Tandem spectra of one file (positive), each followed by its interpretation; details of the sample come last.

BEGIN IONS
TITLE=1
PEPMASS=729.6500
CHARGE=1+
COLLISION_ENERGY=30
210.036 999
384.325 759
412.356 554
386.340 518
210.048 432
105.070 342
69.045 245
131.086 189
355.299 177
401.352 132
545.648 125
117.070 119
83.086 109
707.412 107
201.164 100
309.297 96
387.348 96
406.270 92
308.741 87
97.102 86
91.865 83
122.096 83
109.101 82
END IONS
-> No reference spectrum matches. Formula: undetermined. Small ions: 131.086 C10H11+, 122.096 C8H12N+, 117.070 C9H9+, 109.101 C8H13+, 105.070 C8H9+, 97.102 C7H13+, 83.086 C6H11+. tR 18.9 min.

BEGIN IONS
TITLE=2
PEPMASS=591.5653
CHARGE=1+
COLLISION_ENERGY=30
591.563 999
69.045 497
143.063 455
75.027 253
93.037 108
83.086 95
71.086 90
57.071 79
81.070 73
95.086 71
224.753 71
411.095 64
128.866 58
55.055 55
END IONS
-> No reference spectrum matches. Formula: undetermined. Small ions: 95.086 C7H11+, 83.086 C6H11+, 81.070 C6H9+, 69.045 C3H5N2+. tR 18.9 min.

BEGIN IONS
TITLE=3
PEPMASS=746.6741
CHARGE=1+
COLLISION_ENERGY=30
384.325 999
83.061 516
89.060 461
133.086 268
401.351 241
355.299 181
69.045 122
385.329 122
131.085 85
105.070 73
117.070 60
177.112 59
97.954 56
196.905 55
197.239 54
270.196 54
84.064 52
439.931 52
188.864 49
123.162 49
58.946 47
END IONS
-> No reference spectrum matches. Formula: undetermined. Small ions: 133.086 C6H13O3+, 131.085 C10H11+, 117.070 C9H9+, 105.070 C8H9+, 89.060 C4H9O2+, 83.061 C4H7N2+. tR 18.9 min.

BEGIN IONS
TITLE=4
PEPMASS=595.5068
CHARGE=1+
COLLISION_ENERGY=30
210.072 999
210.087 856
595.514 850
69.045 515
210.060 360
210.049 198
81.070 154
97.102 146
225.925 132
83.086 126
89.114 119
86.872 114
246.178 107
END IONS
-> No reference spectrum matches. Formula: undetermined. Small ions: 97.102 C7H13+, 83.086 C6H11+, 81.070 C6H9+, 69.045 C3H5N2+. tR 18.9 min.

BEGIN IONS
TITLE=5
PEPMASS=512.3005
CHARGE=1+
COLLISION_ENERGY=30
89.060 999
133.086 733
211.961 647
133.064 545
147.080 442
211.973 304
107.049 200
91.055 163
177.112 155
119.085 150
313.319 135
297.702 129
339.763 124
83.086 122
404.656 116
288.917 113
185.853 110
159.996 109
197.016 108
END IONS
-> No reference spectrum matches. Formula: undetermined. Small ions: 133.086 C6H13O3+, 133.064 C9H9O+, 119.085 C9H11+, 107.049 C7H7O+, 91.055 C7H7+, 89.060 C4H9O2+. The spectrum may be mixed. tR 18.9 min.

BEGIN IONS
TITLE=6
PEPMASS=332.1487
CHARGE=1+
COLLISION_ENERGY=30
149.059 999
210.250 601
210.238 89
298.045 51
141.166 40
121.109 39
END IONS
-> Best ion formula, uncertain: C18H22NO5+. (p = 0.82). tR 18.9 min.
Assigned peaks: 149.059 C9H9O2+ (C9H13NO3 lost)

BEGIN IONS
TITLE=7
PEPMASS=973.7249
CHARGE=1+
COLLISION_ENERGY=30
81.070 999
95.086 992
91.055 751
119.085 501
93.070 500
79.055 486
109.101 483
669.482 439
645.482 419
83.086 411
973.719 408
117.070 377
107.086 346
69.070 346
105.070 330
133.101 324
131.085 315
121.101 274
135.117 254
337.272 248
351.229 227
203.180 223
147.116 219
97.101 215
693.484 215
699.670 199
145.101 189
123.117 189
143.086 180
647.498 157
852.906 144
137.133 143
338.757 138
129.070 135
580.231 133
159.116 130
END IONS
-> Best ion formula, uncertain: C63H98NaO6+. tR 18.9 min.
Assigned peaks: 69.070 C5H9+; 79.055 C6H7+; 81.070 C6H9+; 83.086 C6H11+; 91.055 C7H7+; 93.070 C7H9+; 95.086 C7H11+; 97.101 C7H13+; 105.070 C8H9+; 107.086 C8H11+; 109.101 C8H13+; 117.070 C9H9+; 119.085 C9H11+; 121.101 C9H13+; 123.117 C9H15+; 129.070 C10H9+; 131.085 C10H11+; 133.101 C10H13+; 135.117 C10H15+; 137.133 C10H17+; 143.086 C11H11+; 145.101 C11H13+; 147.116 C11H15+; 159.116 C12H15+; 203.180 C15H23+; 337.272 C19H38NaO3+; 351.229 C22H32NaO2+; 693.484 C45H66NaO4+; 973.719 C63H98NaO6+ precursor

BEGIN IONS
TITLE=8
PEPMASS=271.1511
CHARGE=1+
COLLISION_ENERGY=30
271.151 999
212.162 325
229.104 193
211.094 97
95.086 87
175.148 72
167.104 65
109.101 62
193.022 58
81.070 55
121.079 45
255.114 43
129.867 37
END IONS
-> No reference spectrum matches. Formula: undetermined. Mass differences fit C3H6 to 229.104. Small ions: 109.101 C8H13+, 95.086 C7H11+, 81.070 C6H9+. tR 18.9 min.

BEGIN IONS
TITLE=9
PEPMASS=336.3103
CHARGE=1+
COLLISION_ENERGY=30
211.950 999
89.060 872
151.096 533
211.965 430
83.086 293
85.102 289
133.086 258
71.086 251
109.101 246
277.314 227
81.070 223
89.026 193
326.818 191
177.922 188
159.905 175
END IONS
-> Ion formula C18H42NO4+; adduct and structure open. A better scan would help confirm this. (p = 0.98). tR 18.9 min.
Assigned peaks: 71.086 C5H11+; 81.070 C6H9+; 83.086 C6H11+; 85.102 C6H13+; 109.101 C8H13+; 151.096 C6H15O4+ (C12H27N lost)

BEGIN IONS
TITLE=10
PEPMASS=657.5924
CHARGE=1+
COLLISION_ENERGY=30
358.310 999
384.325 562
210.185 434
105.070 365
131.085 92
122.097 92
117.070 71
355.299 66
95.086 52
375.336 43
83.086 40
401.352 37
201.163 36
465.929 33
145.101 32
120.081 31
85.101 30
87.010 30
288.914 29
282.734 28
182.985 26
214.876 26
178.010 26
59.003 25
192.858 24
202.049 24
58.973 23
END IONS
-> Best ion formula, uncertain: C42H77N2O3+. tR 18.9 min.

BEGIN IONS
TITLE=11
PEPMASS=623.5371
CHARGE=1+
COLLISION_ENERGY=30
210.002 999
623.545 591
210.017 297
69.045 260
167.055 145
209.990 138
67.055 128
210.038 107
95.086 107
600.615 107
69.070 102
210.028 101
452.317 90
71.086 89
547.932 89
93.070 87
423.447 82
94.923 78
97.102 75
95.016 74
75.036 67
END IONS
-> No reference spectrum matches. Formula: undetermined. Small ions: 97.102 C7H13+, 95.086 C7H11+, 93.070 C7H9+, 71.086 C5H11+, 69.070 C5H9+, 69.045 C3H5N2+, 67.055 C5H7+. tR 18.9 min.

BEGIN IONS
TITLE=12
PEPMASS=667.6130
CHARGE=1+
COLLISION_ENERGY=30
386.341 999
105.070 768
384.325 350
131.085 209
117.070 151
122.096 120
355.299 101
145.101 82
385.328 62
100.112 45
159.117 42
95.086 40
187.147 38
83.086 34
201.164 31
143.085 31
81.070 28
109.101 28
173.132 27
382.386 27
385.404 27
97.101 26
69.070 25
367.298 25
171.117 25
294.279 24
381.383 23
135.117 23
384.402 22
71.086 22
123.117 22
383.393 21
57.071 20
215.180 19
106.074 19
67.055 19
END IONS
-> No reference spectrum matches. Formula: undetermined. Small ions: 131.085 C10H11+, 122.096 C8H12N+, 117.070 C9H9+, 105.070 C8H9+. tR 18.9 min.

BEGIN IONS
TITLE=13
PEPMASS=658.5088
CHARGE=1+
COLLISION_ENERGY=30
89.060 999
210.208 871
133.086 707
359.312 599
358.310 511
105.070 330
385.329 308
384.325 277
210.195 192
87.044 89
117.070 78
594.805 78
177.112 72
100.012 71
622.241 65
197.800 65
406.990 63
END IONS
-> Likely formula C33H68O11 ([M+NH4]+, ion C33H72NO11+). The spectrum may be mixed. tR 18.9 min.

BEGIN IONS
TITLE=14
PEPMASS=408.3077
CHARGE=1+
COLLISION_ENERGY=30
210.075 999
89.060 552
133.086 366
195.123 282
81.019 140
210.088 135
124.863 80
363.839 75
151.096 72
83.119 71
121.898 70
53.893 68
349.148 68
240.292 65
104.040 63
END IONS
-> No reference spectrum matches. Formula: undetermined. Small ions: 133.086 C6H13O3+, 89.060 C4H9O2+. The spectrum may be mixed. tR 18.9 min.

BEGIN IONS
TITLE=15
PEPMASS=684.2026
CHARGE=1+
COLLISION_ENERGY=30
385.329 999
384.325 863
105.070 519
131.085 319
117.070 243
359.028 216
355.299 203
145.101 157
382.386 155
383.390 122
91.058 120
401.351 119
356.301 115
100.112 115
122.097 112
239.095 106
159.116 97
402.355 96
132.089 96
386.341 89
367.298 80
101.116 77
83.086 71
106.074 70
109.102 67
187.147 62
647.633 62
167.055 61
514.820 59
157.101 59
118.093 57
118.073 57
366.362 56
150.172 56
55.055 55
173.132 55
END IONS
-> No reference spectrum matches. Formula: undetermined. Small ions: 157.101 C12H13+, 145.101 C11H13+, 131.085 C10H11+, 122.097 C8H12N+, 117.070 C9H9+, 109.102 C8H13+, 105.070 C8H9+, 100.112 C6H14N+, 83.086 C6H11+. The spectrum may be mixed. tR 18.9 min.

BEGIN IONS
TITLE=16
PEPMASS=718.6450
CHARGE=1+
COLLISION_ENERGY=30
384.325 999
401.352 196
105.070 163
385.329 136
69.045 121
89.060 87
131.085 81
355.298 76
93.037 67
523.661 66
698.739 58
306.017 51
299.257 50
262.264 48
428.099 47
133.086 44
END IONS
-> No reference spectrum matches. Candidate ion formulas, none certain: C44H84N3O4+, score 0.50. Small ions: 131.085 C10H11+, 105.070 C8H9+, 89.060 C4H9O2+, 69.045 C3H5N2+. tR 18.9 min.

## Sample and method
Acquired on: Thermo Q Exactive HF-X Orbitrap
Study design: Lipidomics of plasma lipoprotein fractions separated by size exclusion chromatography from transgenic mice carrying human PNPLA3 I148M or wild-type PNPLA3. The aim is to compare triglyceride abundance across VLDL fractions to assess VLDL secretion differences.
Method: reversed phase C30, polarity switching
Run type: pooled QC
This injection: sec fraction: QC Pool; material: Blood (plasma); chromatography: Reversed phase; Thermo Accucore C30 (150 x 2.1 mm, 2.6 µm)
Dataset: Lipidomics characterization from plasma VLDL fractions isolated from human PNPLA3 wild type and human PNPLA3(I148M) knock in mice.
